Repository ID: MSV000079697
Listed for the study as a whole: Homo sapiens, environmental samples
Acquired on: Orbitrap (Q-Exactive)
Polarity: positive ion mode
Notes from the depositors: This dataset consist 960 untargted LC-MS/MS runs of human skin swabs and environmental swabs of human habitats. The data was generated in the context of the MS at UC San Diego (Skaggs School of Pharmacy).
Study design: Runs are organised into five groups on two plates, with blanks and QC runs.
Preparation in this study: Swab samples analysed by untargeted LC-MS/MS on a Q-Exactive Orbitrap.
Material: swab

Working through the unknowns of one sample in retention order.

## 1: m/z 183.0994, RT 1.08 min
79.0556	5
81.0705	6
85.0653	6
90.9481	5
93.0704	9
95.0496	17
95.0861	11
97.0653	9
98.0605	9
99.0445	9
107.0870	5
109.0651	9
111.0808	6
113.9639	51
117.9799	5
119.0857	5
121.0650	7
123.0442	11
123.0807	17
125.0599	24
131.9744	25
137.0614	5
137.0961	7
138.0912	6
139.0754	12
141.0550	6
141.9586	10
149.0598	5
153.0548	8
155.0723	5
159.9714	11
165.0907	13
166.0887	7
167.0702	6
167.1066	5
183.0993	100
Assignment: Small ions: 125.0599 C7H9O2+, 123.0442 C7H7O2+, 111.0808 C7H11O+, 109.0651 C7H9O+, 85.0653 C5H9O+.

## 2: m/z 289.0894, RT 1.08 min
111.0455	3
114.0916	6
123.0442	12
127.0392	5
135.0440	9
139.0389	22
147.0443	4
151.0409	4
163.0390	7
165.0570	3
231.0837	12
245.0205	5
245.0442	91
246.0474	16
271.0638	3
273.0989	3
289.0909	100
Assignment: Ion formula probably C10H18NaO8+. This ion alone may not settle the call.

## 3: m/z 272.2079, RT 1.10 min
100.1125	16 <C6H14N+>
113.0712	48 <C5H9N2O+>
114.0916	6 <C6H12NO+>
117.1388	19 <C6H17N2+>
130.0976	100 <C5H12N3O+>
131.1014	6
143.1178	8 <C7H15N2O+>
156.0767	19 <C6H10N3O2+>
272.2079	34 <C12H26N5O2+ precursor>
Assignment: Ion formula probably C12H26N5O2+.
